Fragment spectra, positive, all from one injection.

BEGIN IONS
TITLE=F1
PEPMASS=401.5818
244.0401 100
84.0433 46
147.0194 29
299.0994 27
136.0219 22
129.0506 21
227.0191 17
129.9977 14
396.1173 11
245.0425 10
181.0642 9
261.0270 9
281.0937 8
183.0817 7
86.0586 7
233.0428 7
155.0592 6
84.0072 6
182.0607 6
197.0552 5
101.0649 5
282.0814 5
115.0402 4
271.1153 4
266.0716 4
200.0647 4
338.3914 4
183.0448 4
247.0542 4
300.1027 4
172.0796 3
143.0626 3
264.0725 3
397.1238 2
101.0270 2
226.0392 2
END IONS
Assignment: Fragments with one fitting formula: 86.0586 C4H8NO+, 84.0072 C3H2NO2+. No confident formula. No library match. RT = 2.2 min

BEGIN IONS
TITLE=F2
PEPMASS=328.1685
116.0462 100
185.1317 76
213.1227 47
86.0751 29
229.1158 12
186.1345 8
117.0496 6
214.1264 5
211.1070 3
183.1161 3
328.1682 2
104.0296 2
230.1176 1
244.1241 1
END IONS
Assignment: Tentative formulas, best first: C15H26N3O3S+ 0.32. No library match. RT = 2.1 min

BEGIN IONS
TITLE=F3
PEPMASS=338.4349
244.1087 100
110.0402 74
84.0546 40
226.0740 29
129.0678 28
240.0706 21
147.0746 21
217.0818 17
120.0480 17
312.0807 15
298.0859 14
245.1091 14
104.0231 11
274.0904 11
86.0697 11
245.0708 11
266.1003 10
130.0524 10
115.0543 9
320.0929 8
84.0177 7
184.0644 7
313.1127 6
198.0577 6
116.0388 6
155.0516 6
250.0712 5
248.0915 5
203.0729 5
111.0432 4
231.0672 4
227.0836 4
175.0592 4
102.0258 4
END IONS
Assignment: Fragments with one fitting formula: 115.0543 C9H7+, 84.0546 C3H6N3+. No confident formula. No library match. RT = 2.1 min

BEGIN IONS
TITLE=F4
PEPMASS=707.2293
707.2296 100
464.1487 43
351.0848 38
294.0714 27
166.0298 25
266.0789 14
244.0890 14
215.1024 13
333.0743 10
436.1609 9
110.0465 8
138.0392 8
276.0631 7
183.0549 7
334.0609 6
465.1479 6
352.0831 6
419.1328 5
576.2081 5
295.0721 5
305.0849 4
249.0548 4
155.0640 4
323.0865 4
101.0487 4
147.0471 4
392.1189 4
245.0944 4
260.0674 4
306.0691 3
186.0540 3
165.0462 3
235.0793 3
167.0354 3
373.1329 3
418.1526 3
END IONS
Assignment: Tentative formulas, best first: C29H43N2O16S+ 0.19. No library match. RT = 2.1 min

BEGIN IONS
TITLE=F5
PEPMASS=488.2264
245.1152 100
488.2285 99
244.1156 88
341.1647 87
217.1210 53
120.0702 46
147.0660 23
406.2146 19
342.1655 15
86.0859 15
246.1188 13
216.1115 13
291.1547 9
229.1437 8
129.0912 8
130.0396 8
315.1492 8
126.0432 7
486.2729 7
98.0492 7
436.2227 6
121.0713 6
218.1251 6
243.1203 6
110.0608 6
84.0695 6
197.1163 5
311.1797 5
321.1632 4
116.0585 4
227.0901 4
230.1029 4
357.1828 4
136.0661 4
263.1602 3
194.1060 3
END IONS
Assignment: Fragments with one fitting formula: 129.0912 C7H13O2+, 110.0608 C6H8NO+. No confident formula. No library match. RT = 2.2 min

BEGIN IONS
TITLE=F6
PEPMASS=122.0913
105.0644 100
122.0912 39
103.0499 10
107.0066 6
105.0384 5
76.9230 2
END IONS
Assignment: Precursor loses NH3 to 105.0644. Fragments with one fitting formula: 105.0644 C3H9N2O2+. No confident formula. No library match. RT = 8.6 min

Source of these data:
Study organism: Homo sapiens
Mass spectrometer: maXis
Preparation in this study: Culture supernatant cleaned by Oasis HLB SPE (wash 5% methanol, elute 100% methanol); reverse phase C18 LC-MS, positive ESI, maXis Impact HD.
Extract: SPE, 100% methanol elution
Material: culture supernatant
Setting: aerobic
Medium: tryptic soy broth
Method: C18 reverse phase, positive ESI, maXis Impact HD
Strain: Staphylococcus epidermidis NIHLM067
Dataset: HMP cultures full set
